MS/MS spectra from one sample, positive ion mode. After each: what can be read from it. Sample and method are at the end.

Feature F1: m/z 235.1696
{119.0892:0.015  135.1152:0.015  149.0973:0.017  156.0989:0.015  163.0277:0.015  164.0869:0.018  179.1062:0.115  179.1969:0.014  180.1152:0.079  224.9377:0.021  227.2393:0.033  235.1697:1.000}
Best ion formula, uncertain: C15H23O2+. Estimated probability 0.71. Observed at 5.8 min.
Peak formulas, by exact mass: 179.1062 = C11H15O2+ | 180.1152 = C11H16O2+• | 235.1697 = precursor

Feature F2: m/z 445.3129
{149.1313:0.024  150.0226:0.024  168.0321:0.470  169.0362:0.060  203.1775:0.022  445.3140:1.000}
Best ion formula, uncertain: C22H46NaO7+. Another ion of the same compound would help confirm this. Observed at 5.9 min.

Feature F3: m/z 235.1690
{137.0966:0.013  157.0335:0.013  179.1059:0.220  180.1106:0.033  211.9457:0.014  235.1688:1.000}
Likely 3,5-Ditert-butyl-4-hydroxybenzaldehyde, CC(C)(C)c1cc(C=O)cc(C(C)(C)C)c1O (C15H22O2, [M+H]+). Estimated probability 0.79. Observed at 5.9 min.
Peak formulas, by exact mass: 137.0966 = C9H13O+ | 179.1059 = C11H15O2+ (piece *c1cc(C=O)cc(C(C)(C)C)c1O) | 235.1688 = precursor
Possible structures for C15H22O2 [M+H]+ (probability): 3,5-Ditert-butyl-4-hydroxybenzaldehyde, CC(C)(C)c1cc(C=O)cc(C(C)(C)C)c1O 0.79 | 3,5-Di-tert-butylsalicylaldehyde, CC(C)(C)c1cc(C=O)c(O)c(C(C)(C)C)c1 0.12 | other 0.09

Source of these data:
Organism or sample type: Homo sapiens
Mass spectrometer: maXis impact HD
Study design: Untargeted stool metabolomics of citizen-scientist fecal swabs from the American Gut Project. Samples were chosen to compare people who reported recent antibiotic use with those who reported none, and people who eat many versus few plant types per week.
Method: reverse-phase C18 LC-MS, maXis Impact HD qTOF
Material: stool (fecal swab)
Extract: 90% ethanol-water
Study: American Gut Phase 1 - Metabolomics
Accession: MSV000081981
